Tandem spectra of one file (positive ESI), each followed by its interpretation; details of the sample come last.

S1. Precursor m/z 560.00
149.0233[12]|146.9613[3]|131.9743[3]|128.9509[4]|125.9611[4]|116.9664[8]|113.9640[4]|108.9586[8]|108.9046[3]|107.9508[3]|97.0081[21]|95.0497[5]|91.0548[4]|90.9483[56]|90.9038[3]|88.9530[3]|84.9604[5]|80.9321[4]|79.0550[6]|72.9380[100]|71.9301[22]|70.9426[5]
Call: Likely inorganic or metal-containing ion. It comes off at 7.4 min.

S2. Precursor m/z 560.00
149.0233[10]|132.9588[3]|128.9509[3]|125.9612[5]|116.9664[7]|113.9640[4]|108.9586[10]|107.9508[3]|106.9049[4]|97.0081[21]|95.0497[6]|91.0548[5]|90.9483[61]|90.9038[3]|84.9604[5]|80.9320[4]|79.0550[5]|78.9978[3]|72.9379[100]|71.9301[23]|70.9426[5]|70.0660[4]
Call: Likely inorganic or metal-containing ion. It comes off at 7.4 min.

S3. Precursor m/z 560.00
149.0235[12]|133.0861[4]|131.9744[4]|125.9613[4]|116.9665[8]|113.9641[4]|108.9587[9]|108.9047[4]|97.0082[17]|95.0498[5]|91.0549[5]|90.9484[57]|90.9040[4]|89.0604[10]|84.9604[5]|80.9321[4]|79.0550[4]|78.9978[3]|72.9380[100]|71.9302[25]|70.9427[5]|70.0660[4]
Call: Likely inorganic or metal-containing ion. It comes off at 7.4 min.

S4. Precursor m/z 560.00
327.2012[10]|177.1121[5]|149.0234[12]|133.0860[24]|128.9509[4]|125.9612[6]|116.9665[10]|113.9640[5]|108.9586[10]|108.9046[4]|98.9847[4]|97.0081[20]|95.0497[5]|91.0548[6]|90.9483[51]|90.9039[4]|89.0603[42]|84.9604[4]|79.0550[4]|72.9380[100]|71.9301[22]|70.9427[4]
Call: Likely inorganic or metal-containing ion. It comes off at 7.4 min.

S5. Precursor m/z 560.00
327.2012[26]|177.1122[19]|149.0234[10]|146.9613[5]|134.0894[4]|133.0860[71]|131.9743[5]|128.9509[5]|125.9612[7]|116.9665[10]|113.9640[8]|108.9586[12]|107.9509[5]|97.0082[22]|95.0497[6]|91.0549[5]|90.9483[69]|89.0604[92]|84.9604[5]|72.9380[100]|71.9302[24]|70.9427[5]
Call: Likely inorganic or metal-containing ion. This scan alone may not settle the call. It comes off at 7.5 min.

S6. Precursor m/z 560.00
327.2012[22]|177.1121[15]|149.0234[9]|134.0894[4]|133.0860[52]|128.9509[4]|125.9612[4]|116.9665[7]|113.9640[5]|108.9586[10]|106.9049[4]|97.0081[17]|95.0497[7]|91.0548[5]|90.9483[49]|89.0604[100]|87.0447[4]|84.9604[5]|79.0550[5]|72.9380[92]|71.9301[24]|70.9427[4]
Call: Likely inorganic or metal-containing ion. This scan alone may not settle the call. It comes off at 7.5 min.

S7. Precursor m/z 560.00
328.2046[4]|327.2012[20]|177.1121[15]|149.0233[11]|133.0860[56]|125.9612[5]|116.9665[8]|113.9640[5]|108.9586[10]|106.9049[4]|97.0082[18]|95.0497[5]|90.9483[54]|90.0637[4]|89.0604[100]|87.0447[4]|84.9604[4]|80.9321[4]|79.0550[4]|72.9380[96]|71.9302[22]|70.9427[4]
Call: Likely inorganic or metal-containing ion. This scan alone may not settle the call. It comes off at 7.5 min.

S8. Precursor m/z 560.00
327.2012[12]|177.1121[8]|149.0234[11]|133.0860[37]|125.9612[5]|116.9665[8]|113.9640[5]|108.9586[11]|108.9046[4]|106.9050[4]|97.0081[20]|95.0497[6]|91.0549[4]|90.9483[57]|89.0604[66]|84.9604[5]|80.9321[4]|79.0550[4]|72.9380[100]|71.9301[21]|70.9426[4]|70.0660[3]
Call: Likely inorganic or metal-containing ion. It comes off at 7.5 min.

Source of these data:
Instrument: Q Exactive
Study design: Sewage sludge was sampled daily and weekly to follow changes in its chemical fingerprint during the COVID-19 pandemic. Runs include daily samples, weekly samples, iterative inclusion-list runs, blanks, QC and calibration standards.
Run details: run type: blank
Dataset: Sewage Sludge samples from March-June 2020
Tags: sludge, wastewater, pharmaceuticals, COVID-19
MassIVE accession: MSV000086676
